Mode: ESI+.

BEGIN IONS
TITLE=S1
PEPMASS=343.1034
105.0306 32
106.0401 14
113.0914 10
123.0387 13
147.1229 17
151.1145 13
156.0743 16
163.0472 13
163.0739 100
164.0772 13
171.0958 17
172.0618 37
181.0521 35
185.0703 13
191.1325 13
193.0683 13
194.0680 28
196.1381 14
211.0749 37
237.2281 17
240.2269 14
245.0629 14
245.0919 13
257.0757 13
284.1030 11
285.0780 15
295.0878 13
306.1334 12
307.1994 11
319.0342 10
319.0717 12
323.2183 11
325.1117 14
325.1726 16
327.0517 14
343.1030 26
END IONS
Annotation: Precursor loses C6H10O5 to 181.0521. Low-mass fragments fit 147.1229 C5H15N4O+. Elutes at 2.1 min.

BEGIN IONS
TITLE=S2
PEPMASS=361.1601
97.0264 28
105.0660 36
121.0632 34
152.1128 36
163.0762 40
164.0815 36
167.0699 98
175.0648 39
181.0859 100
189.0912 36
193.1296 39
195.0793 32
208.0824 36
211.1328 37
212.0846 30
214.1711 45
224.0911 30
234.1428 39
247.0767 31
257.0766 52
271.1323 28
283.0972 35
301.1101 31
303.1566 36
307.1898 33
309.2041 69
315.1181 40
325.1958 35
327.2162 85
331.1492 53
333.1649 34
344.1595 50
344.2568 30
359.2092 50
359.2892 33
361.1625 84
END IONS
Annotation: Ion formula probably C20H25O6+. A better scan would help confirm this. Some main peaks are unassigned, so the spectrum may be mixed. Elutes at 3.4 min.

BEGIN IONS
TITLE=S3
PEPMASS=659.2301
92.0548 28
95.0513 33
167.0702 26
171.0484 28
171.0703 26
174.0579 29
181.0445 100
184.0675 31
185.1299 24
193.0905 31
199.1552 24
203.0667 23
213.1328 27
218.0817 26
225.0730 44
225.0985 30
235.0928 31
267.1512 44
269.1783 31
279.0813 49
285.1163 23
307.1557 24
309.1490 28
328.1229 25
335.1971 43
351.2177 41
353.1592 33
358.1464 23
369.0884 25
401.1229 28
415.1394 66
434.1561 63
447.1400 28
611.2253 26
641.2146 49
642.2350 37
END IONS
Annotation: Precursor loses H2O to 641.2146, CH4S to 611.2253. Elutes at 3.7 min.

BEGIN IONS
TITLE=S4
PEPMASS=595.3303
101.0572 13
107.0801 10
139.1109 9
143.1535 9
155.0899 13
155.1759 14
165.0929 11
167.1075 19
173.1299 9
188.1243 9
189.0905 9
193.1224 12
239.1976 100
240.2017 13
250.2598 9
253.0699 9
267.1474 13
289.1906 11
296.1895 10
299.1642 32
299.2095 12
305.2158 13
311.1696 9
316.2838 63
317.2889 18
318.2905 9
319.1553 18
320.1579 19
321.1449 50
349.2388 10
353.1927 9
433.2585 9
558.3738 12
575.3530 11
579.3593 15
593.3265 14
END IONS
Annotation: Low-mass fragments fit 143.1535 C8H19N2+, 107.0801 C3H11N2O2+. Elutes at 5.1 min.

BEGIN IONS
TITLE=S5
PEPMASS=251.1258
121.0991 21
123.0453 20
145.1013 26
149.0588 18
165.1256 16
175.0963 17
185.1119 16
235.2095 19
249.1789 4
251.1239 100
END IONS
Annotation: Precursor loses C3H2O3 to 165.1256. Elutes at 8.9 min.

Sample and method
Organism or sample type: Homo sapiens
Acquired on: maXis
Preparation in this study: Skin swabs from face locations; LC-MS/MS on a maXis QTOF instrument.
Material: facial skin swab
Time: day 1, 0 hours after first use
Treatment: Colgate facial cleanser
Dataset: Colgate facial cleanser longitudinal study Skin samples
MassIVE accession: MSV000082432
